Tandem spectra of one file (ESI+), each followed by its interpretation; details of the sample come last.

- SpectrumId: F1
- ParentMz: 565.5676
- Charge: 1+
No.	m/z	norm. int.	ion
1	201.056	4
2	281.291	49
3	282.278	100	C18H36NO+
4	299.016	5
5	299.309	42
6	309.326	32	C20H41N2+
7	310.306	76
8	311.304	15	C19H39N2O+
9	327.337	34	C20H43N2O+
10	544.414	5
11	565.561	32	precursor
Likely N-[2-(hexadecanoylamino)ethyl]octadecanamide, CCCCCCCCCCCCCCCCCC(=O)NCCNC(=O)CCCCCCCCCCCCCCC or a close isomer (C36H72N2O2, [M+H]+). Likely class: Fatty Acyls. This scan alone may not settle the call. Confidence 0.73. Observed at 7.0 min.
Possible structures for C36H72N2O2 [M+H]+ (probability): 0.73 N-[2-(hexadecanoylamino)ethyl]octadecanamide, CCCCCCCCCCCCCCCCCC(=O)NCCNC(=O)CCCCCCCCCCCCCCC; 0.27 none of these

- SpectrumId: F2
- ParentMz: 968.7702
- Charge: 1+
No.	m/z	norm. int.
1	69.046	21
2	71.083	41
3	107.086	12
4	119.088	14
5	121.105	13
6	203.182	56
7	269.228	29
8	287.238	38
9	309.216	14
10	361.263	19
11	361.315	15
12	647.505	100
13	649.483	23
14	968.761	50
Ion formula probably C63H102NO6+. Observed at 9.4 min.

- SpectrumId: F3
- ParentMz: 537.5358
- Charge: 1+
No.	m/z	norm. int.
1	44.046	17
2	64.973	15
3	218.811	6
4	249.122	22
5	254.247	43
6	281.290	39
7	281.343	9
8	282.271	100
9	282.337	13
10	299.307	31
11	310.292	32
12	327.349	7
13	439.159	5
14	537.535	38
Likely formula C34H68N2O2 ([M+H]+, ion C34H69N2O2+). Much of the strong signal is not assigned to this ion. Observed at 7.9 min.

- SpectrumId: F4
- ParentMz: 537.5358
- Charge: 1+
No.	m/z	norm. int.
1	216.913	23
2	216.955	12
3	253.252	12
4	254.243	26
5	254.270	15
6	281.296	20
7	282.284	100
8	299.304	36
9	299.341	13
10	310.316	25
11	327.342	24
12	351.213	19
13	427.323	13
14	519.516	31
Ion formula probably C34H69N2O2+. Much of the strong signal is not assigned to this ion. Observed at 9.0 min.

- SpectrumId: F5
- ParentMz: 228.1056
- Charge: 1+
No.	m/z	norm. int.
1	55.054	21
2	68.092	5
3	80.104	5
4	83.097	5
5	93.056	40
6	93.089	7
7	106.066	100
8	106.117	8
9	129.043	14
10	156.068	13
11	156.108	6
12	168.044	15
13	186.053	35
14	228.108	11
Ion formula probably C11H18NO2S+. The call may need more than this one scan. Observed at 9.3 min.

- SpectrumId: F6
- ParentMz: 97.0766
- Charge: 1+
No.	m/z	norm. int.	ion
1	42.039	19
2	51.660	14
3	56.050	100	C3H6N+ (loss of C2H3N)
4	64.640	6
5	65.456	7
6	67.461	12
7	76.511	10
8	89.235	6
9	92.529	6
10	93.646	12
Ion formula C5H9N2+; adduct and structure open. Confidence 0.99. Observed at 7.9 min.

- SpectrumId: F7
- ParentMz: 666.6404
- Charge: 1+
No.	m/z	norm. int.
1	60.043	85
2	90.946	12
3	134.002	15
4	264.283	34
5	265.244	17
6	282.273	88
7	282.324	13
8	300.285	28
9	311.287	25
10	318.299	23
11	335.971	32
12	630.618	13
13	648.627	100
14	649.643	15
Likely formula C42H83NO4 ([M+H]+, ion C42H84NO4+). Much of the strong signal is not assigned to this ion. Observed at 7.4 min.

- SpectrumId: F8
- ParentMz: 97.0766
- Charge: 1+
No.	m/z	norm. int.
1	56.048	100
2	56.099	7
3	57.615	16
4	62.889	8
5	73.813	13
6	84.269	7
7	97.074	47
Ion formula probably C5H9N2+. This scan alone may not settle the call. Observed at 9.2 min.

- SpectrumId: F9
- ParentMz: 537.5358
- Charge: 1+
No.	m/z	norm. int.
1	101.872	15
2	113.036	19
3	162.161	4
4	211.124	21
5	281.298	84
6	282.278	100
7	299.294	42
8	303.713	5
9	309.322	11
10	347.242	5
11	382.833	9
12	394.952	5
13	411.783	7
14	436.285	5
Ion formula probably C34H69N2O2+. Observed at 8.2 min.

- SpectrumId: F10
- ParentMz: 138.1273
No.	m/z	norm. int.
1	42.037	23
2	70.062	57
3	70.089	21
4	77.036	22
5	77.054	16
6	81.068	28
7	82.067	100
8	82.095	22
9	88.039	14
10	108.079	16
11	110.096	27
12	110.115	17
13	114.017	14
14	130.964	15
Ion formula probably C9H16N+. This scan alone may not settle the call. Much of the strong signal is not assigned to this ion. Observed at 9.0 min.

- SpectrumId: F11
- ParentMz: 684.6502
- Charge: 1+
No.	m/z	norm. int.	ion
1	60.044	29	C2H6NO+
2	60.065	9
3	74.058	5
4	282.278	46	C18H36NO+
5	300.279	17	C22H36+•
6	310.293	6
7	318.293	5
8	354.898	4
9	384.382	4	C24H50NO2+
10	630.596	5
11	648.629	24	C42H82NO3+ (loss of 2 H2O)
12	666.640	100	C42H84NO4+ (loss of H2O)
13	667.649	5
14	684.642	14	precursor
A weak lead: Cer 42:0;O4, C42H85NO5, [M+H]+. Confidence 0.53. Observed at 7.8 min.

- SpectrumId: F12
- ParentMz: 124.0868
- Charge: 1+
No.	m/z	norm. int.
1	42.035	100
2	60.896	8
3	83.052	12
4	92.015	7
Ion formula C6H10N3+; adduct and structure open. This scan alone may not settle the call. Observed at 9.1 min.

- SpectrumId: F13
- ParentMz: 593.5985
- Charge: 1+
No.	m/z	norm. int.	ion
1	116.961	5
2	309.196	8
3	309.326	41	C20H41N2+
4	310.309	100	C20H40NO+
5	311.309	5
6	327.339	63
7	337.350	6
8	338.337	6
9	341.232	4
10	409.072	6
[M+H]+ of C38H76N2O2; a weak lead is CCCCCCCCCCCCCCCCCC(=O)NCCNC(=O)CCCCCCCCCCCCCCCCC or something close to it. Likely class: Fatty Acyls. This scan alone may not settle the call. Confidence 0.61. Observed at 7.6 min.
Possible structures for C38H76N2O2 [M+H]+ (probability): 0.61 CCCCCCCCCCCCCCCCCC(=O)NCCNC(=O)CCCCCCCCCCCCCCCCC; 0.39 none of these

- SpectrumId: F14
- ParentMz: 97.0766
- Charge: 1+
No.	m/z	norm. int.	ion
1	40.207	5
2	50.336	5
3	56.049	100	C3H6N+ (loss of C2H3N)
4	61.318	7
5	62.244	5
6	82.179	5
7	83.891	6
Ion formula C5H9N2+; adduct and structure open. This scan alone may not settle the call. Confidence 0.95. Observed at 7.6 min.

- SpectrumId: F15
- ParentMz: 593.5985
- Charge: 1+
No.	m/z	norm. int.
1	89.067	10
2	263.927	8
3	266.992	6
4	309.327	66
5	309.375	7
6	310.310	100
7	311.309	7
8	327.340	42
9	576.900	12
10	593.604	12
Ion formula C38H77N2O2+; adduct and structure open. This scan alone may not settle the call. Observed at 9.3 min.

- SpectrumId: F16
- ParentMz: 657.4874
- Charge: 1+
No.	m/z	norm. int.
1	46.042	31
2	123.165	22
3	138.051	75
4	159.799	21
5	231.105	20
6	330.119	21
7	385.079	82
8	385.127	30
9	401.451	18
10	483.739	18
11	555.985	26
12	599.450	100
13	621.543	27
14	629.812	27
Ion formula C39H70KO5+; adduct and structure open. Another ion of the same compound would help confirm this. Much of the strong signal is not assigned to this ion. Observed at 6.5 min.

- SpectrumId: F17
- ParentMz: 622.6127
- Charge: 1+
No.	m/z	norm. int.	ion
1	59.049	4	C3H7O+
2	250.246	5
3	252.273	5
4	264.268	100	C18H34N+
5	265.276	5
6	282.275	24
7	338.268	4
8	604.591	14
A weak lead: Cer 40:1;O2, C40H79NO3, [M+H]+. This scan alone may not settle the call. Confidence 0.67. Observed at 7.8 min.

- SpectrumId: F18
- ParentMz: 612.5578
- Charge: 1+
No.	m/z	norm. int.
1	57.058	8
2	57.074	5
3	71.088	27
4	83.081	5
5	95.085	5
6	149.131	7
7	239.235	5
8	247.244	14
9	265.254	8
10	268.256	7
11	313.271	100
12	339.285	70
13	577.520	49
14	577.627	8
Ion formula probably C37H74NO5+. The call may need more than this one scan. Observed at 7.0 min.

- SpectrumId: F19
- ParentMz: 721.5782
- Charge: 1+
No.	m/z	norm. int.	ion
1	59.060	17
2	59.089	3
3	347.283	5
4	397.276	73	C23H41O3S+
5	397.419	3
6	398.289	3
7	721.574	100	precursor
Likely formula C42H82O5S ([M+Na]+, ion C42H82NaO5S+). Another ion of the same compound would help confirm this. Confidence 0.80. Observed at 8.5 min.

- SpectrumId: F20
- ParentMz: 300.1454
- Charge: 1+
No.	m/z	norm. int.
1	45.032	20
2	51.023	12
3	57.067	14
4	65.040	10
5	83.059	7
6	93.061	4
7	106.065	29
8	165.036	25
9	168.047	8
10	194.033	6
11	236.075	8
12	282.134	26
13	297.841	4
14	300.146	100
Neutral losses: H2O to 282.134. Low-mass fragments fit 106.065 C7H8N+, 51.023 C4H3+. Observed at 8.2 min.

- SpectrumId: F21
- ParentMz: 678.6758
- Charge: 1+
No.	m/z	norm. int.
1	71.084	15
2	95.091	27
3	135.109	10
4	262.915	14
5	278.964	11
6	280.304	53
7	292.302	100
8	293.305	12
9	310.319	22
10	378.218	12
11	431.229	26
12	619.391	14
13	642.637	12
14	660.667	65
Ion formula probably C44H88NO3+. Much of the strong signal is not assigned to this ion. Observed at 9.0 min.

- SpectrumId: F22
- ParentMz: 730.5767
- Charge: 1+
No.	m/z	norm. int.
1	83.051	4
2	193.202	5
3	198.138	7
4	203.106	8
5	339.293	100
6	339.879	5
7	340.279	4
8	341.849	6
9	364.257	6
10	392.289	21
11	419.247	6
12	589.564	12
Ion formula C41H81NO7P+; adduct and structure open. Observed at 6.8 min.

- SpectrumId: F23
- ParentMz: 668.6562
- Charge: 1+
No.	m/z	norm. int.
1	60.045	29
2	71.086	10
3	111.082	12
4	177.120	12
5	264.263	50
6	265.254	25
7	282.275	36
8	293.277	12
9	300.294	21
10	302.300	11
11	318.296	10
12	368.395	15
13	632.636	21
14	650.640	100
Likely formula C42H85NO4 ([M+H]+, ion C42H86NO4+). Observed at 8.1 min.

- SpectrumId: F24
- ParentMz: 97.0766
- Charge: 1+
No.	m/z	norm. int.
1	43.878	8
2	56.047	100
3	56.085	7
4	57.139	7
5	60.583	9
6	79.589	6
Ion formula C5H9N2+; adduct and structure open. This scan alone may not settle the call. Much of the strong signal is not assigned to this ion. Observed at 9.0 min.

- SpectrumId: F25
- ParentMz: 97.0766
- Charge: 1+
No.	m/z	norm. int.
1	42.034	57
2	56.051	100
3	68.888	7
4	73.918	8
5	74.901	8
Ion formula probably C5H9N2+. Observed at 9.3 min.

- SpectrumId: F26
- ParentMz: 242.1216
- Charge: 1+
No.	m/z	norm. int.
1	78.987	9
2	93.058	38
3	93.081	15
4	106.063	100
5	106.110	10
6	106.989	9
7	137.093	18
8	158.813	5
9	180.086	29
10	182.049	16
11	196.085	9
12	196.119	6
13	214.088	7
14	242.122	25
Ion formula probably C12H20NO2S+. The call may need more than this one scan. Much of the strong signal is not assigned to this ion. Observed at 8.3 min.

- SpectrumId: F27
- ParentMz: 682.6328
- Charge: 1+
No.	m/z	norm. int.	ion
1	60.043	11	C2H6NO+
2	74.063	5
3	264.271	9
4	282.280	34
5	300.289	20	C18H38NO2+
6	424.362	4
7	646.608	18	C42H80NO3+ (loss of 2 H2O)
8	664.619	100	C42H82NO4+ (loss of H2O)
9	665.613	5
Likely formula C42H83NO5 ([M+H]+, ion C42H84NO5+). This scan alone may not settle the call. Confidence 0.79. Observed at 7.1 min.

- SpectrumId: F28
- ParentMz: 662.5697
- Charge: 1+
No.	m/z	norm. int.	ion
1	71.082	16
2	117.093	8
3	119.082	19
4	133.102	11
5	145.103	11
6	157.098	8
7	175.148	7	C13H19+
8	203.175	8
9	269.225	21	C20H29+
10	287.243	6
11	341.307	100	C24H39N+•
12	361.274	13	C23H37O3+
13	470.235	6
14	627.544	6
Ion formula probably C41H76NO5+. This scan alone may not settle the call. Confidence 0.78. Observed at 7.0 min.

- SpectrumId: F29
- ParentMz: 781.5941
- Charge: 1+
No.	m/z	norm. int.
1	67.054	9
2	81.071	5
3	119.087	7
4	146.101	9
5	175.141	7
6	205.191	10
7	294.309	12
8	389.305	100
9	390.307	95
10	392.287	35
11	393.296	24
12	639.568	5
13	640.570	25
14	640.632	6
Ion formula probably C45H83NO7P+. The selected precursor is its M+1 isotope peak. Observed at 6.6 min.

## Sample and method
Source: Canis lupus familiaris
Material: ileum contents (pooled)
Method: LC-QTOF CSH column, positive mode, MS/MS
Study: Metabolomics Workbench ST000328 - GNPS - Primary metabolites at different points along dog gastrointestinal tract (CSH chromatography)
